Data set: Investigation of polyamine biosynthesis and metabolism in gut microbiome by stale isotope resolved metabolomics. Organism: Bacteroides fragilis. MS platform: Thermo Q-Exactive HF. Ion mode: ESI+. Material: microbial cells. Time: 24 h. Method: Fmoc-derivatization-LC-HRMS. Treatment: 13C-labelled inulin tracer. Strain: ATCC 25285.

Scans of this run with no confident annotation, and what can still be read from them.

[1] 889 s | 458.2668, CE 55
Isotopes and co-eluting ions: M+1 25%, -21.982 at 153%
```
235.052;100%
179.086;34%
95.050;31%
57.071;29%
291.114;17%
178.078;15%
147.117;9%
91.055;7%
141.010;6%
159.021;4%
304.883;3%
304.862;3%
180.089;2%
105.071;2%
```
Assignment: C28H37NNaO3+; most likely C28H37NO3 as [M+Na]+. No structure assigned. Another ion of the same compound would help confirm this. Estimated probability 0.71.

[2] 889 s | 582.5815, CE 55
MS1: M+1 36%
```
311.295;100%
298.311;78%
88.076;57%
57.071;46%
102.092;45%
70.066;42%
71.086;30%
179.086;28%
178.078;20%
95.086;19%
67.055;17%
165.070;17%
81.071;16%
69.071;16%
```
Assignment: Composition C37H76NO3+; not identified further. Estimated probability 0.98.

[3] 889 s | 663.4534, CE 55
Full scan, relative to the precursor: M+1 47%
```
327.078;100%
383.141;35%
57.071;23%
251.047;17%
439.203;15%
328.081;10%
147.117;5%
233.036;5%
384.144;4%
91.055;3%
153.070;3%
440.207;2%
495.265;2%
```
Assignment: C42H64O4P+; most likely C42H63O4P as [M+H]+. No structure assigned.

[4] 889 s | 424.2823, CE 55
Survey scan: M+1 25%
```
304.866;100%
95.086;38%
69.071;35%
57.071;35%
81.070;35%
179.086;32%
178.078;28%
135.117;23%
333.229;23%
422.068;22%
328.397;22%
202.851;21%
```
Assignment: Low-mass fragments fit 135.117 C10H15+, 95.086 C7H11+, 81.070 C6H9+, 69.071 C5H9+. Formula: undetermined. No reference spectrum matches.

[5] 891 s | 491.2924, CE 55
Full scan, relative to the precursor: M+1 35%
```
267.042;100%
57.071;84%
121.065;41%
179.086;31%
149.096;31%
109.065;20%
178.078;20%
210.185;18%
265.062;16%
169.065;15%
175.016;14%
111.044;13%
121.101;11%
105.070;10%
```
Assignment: C28H44O5P+; most likely C28H43O5P as [M+H]+. No structure assigned. Estimated probability 0.92.

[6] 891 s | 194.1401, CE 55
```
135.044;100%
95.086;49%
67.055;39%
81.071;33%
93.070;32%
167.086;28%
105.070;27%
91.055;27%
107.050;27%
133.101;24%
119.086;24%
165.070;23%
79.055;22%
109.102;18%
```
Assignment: Composition C9H16N5+; not identified further. Another ion of the same compound would help confirm this. Estimated probability 0.93. The spectrum may be mixed.

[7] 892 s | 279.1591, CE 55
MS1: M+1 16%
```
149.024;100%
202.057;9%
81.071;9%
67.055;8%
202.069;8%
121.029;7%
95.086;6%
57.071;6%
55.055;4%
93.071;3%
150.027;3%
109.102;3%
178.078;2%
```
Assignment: C16H23O4+; most likely C16H22O4 as [M+H]+. No structure assigned. Class: Benzene and substituted derivatives. Estimated probability 0.97.
Candidates for C16H22O4 [M+H]+, with the chance of each: 30% Dibutyl phthalate, CCCCOC(=O)c1ccccc1C(=O)OCCCC | 8% Diisobutyl phthalate, CC(C)COC(=O)c1ccccc1C(=O)OCC(C)C | 62% not listed

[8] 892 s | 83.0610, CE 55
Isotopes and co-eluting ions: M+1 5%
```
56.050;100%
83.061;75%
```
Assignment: Mass differences fit HCN to 56.050. C4H7N2+; most likely C4H6N2 as [M+H]+. No structure assigned. Estimated probability 0.83.
Candidates for C4H6N2 [M+H]+, with the chance of each: 29% Fomepizole, Cc1cn[nH]c1 | 8% 4-methylimidazole, Cc1cnc[nH]1 | 8% 1-Methylimidazole, Cn1ccnc1 | 4% 2-Methylimidazole, Cc1ncc[nH]1 | 51% not listed
